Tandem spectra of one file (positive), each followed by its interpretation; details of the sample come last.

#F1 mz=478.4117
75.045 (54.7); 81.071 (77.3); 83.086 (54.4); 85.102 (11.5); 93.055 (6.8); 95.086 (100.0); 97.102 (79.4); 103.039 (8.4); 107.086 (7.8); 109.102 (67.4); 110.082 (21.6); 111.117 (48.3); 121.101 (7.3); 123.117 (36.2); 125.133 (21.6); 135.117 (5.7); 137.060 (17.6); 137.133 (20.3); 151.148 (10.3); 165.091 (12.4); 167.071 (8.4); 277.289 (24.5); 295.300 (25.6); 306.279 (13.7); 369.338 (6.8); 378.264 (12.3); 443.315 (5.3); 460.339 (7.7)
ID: Candidate ion formulas, none certain: C26H56NO6+ (80% of fragment height). Small ions: 151.148 C11H19+, 137.133 C10H17+, 135.117 C10H15+, 125.133 C9H17+, 123.117 C9H15+, 121.101 C9H13+, 111.117 C8H15+, 109.102 C8H13+, 107.086 C8H11+, 103.039 C4H7O3+, 97.102 C7H13+, 95.086 C7H11+, 93.055 C3H9O3+, 85.102 C6H13+, 83.086 C6H11+, 81.071 C6H9+, 75.045 C3H7O2+. Elutes at 10.2 min.

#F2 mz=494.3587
81.071 (6.6) C6H9+; 83.086 (3.7); 84.082 (7.7) C5H10N+; 86.097 (6.1) C5H12N+; 93.071 (2.5); 95.086 (6.3) C7H11+; 97.102 (3.4); 98.985 (6.4) H4O4P+; 107.086 (2.9); 109.102 (4.7) C8H13+; 111.117 (2.0); 119.086 (2.1); 121.102 (3.1); 135.117 (2.3); 155.011 (11.5) C3H8O5P+; 159.092 (2.2); 165.091 (5.4) C10H13O2+; 188.071 (8.2); 189.074 (5.0); 205.097 (2.1); 214.144 (5.4) C11H20NO3+; 322.347 (100.0) C22H44N+; 335.315 (4.9); 340.358 (48.7) C22H46NO+; 420.324 (5.5) C22H47NO4P+; 453.337 (17.7) C23H50O6P+; 476.348 (26.5); 494.356 (36.9) precursor
ID: Likely the lipid LPE O-20:1 (C25H52NO6P, [M+H]+). (p = 0.86). Elutes at 10.2 min.

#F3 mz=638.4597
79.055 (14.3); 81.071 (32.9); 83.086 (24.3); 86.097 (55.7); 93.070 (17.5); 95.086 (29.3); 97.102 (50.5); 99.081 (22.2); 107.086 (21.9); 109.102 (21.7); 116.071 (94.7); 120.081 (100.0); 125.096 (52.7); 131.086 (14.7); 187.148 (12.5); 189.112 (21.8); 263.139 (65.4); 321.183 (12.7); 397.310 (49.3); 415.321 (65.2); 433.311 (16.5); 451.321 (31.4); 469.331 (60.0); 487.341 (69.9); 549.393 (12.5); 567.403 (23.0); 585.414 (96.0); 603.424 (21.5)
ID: Precursor loses H2O + NH3 to 603.424. Small ions: 131.086 C10H11+, 125.096 C8H13O+, 120.081 C8H10N+, 116.071 C5H10NO2+, 109.102 C8H13+, 107.086 C8H11+, 99.081 C6H11O+, 97.102 C7H13+, 95.086 C7H11+, 93.070 C7H9+, 86.097 C5H12N+, 83.086 C6H11+, 81.071 C6H9+, 79.055 C6H7+. Elutes at 10.3 min.

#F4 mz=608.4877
79.055 (20.4) C6H7+; 81.071 (95.3) C6H9+; 83.086 (39.6) C6H11+; 91.055 (19.2) C7H7+; 93.070 (31.1) C7H9+; 95.086 (100.0) C7H11+; 97.102 (33.8) C7H13+; 105.070 (22.6) C8H9+; 107.086 (34.1) C8H11+; 109.102 (52.4) C8H13+; 119.086 (28.5) C9H11+; 121.101 (32.1) C9H13+; 123.117 (32.3) C9H15+; 125.096 (24.8) C8H13O+; 131.086 (24.4) C10H11+; 133.101 (24.2) C10H13+; 135.117 (28.3) C10H15+; 137.133 (22.4) C10H17+; 145.101 (18.5) C11H13+; 147.117 (23.9) C11H15+; 161.132 (23.4) C12H17+; 173.132 (25.4) C13H17+; 277.216 (58.3) C18H29O2+; 279.232 (70.6) C18H31O2+; 295.227 (29.2) C18H31O3+; 555.441 (35.1) C36H59O4+; 590.480 (20.2) C36H64NO5+; 608.480 (31.3)
ID: Tentative composition C36H66NO6+. (p = 0.56). Elutes at 10.3 min.

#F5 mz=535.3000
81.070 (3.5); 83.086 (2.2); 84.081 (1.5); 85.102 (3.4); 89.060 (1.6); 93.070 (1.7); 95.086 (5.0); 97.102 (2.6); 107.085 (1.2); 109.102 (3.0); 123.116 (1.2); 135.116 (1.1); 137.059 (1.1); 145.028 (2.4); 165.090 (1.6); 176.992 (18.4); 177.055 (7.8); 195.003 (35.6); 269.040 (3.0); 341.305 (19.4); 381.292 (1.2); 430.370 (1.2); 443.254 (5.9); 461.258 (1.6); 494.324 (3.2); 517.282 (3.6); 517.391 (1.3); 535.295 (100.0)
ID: Small ions: 109.102 C8H13+, 97.102 C7H13+, 95.086 C7H11+, 85.102 C6H13+, 83.086 C6H11+, 81.070 C6H9+. Elutes at 10.3 min.

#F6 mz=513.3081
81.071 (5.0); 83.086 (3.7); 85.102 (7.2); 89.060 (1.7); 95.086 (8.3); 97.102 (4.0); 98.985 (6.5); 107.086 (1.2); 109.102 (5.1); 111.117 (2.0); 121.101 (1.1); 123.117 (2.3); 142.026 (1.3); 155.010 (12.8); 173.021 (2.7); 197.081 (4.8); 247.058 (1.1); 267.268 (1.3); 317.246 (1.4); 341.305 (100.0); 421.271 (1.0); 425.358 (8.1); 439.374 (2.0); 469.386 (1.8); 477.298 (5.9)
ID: Small ions: 109.102 C8H13+, 95.086 C7H11+, 85.102 C6H13+, 81.071 C6H9+. Elutes at 10.3 min.

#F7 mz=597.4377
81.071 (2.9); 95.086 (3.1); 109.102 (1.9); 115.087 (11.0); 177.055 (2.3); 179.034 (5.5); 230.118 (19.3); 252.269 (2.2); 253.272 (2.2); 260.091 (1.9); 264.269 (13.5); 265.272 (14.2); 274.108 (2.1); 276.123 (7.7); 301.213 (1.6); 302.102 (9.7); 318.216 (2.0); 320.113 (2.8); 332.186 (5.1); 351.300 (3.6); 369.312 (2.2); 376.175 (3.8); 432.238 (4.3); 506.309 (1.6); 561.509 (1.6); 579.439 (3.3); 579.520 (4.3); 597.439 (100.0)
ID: Small ions: 115.087 C5H11N2O+, 109.102 C8H13+, 95.086 C7H11+, 81.071 C6H9+. Elutes at 10.5 min.

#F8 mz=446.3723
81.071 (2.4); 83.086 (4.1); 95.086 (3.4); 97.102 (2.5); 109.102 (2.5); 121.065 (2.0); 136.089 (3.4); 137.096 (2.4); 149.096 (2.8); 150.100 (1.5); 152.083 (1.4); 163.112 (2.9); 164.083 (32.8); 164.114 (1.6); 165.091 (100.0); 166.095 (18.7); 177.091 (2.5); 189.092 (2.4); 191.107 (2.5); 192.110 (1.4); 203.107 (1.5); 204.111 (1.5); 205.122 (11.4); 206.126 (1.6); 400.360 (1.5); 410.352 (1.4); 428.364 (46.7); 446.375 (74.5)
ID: Tentative composition C29H49O3+. The selected precursor is its M+1 isotope peak. (p = 0.54). Elutes at 10.8 min.

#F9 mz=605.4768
81.071 (1.9) C6H9+; 83.086 (3.1) C6H11+; 85.102 (7.7) C6H13+; 87.045 (1.5) C4H7O2+; 89.060 (18.5); 90.064 (1.3); 93.071 (1.0) C7H9+; 95.086 (2.2) C7H11+; 97.102 (3.6) C7H13+; 99.081 (1.0) C6H11O+; 107.087 (1.1) C8H11+; 109.102 (1.3) C8H13+; 111.118 (1.3) C8H15+; 117.092 (4.6) C6H13O2+; 121.102 (1.0) C9H13+; 131.107 (3.5) C7H15O2+; 133.086 (1.5); 135.117 (1.0) C10H15+; 175.134 (1.5) C9H19O3+; 177.112 (1.6); 233.176 (1.0) C12H25O4+; 307.224 (12.3); 313.311 (2.5) C20H41O2+; 314.314 (1.5); 321.240 (6.7); 337.178 (3.7); 587.458 (1.8); 605.476 (100.0) precursor
ID: Tentative composition C37H65O6+. (p = 0.66). Elutes at 10.8 min.
Candidates, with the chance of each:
- Bullatacin, CCCCCCCCCCC(O)C1CCC(C2CCC(C(O)CCCCCCCCCCC(O)CC3=CC(C)OC3=O)O2)O1 as [M+H-H2O]+ (0.18)
- CCCCCCCCCCCCC(O)C1CCC(C2CCC(CC=CCCCCCCC(O)CC3=CC(C)OC3=O)O2)O1 as [M+H]+ (0.06)
- CCCCCCCCCCC(O)C1CCC(C2CCC(C(O)CCCCCCCCCC=CCC3=CC(C)OC3=O)O2)O1 as [M+H]+ (0.04)
- CCCCCC(=O)CCCCC=CC(O)C1CCC(C(O)CCCCCCCCCCCCCCC2=CC(C)OC2=O)O1 as [M+H]+ (0.04)
- CCCCCCCCCCC(O)C1CCC(C2CCC(C3CCC(CCCCCCCCCC4=CC(C)OC4=O)O3)O2)O1 as [M+H]+ (0.04)
- other (0.64)

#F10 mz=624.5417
81.071 (14.6) C6H9+; 83.086 (42.4) C6H11+; 85.102 (100.0) C6H13+; 87.045 (12.2) C4H7O2+; 87.081 (21.9) C5H11O+; 89.060 (68.0); 93.070 (5.9) C7H9+; 95.086 (11.5) C7H11+; 97.102 (62.3) C7H13+; 99.117 (12.2) C7H15+; 103.076 (20.9) C5H11O2+; 109.102 (19.9) C8H13+; 111.117 (37.3) C8H15+; 113.133 (9.0) C8H17+; 117.091 (27.9) C6H13O2+; 125.133 (17.1) C9H17+; 133.086 (11.7); 155.107 (14.9) C9H15O2+; 173.117 (31.4) C9H17O3+; 175.133 (17.7) C9H19O3+; 187.133 (18.4) C10H19O3+; 195.138 (7.8) C12H19O2+; 225.258 (7.0) C16H33+; 269.284 (12.8) C18H37O+; 277.216 (11.0) C18H29O2+; 299.294 (27.8) C19H39O2+; 313.310 (8.9) C20H41O2+; 357.336 (42.9)
ID: C34H74NO8+; most likely C34H70O8 as [M+NH4]+. No structure assigned. Likely class: Organooxygen compounds. This scan alone may not settle the call. (p = 0.87). Elutes at 11.3 min.

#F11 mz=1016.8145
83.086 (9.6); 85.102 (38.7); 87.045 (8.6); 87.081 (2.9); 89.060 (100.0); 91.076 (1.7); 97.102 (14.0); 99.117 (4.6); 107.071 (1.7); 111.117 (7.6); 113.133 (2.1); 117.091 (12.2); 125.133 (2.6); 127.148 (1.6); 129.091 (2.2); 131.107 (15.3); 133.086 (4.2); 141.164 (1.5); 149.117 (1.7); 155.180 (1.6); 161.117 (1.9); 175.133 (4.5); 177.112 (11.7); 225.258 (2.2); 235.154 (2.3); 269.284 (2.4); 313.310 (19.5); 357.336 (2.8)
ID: Small ions: 131.107 C7H15O2+, 117.091 C6H13O2+, 111.117 C8H15+, 97.102 C7H13+, 89.060 C4H9O2+, 87.045 C4H7O2+, 85.102 C6H13+, 83.086 C6H11+. Elutes at 12.5 min.

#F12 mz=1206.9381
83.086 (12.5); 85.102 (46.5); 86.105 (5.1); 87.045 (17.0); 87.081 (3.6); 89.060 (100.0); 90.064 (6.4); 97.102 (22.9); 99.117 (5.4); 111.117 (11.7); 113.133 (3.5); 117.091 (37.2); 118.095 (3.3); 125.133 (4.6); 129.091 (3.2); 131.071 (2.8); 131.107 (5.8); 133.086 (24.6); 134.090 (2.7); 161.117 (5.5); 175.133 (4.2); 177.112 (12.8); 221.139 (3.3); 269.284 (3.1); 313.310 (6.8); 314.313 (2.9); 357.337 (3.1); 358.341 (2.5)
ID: Small ions: 161.117 C8H17O3+, 133.086 C6H13O3+, 117.091 C6H13O2+, 111.117 C8H15+, 99.117 C7H15+, 97.102 C7H13+, 89.060 C4H9O2+, 87.045 C4H7O2+, 85.102 C6H13+, 83.086 C6H11+. Elutes at 12.7 min.

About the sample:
Organism: Mus musculus
Instrument: Q Exactive
Study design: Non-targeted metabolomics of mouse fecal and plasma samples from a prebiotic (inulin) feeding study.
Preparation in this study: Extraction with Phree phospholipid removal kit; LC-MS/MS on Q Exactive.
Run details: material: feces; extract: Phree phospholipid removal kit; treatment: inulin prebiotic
Project: Plasma and Fecal Samples
Tags: metabolomics, plasma
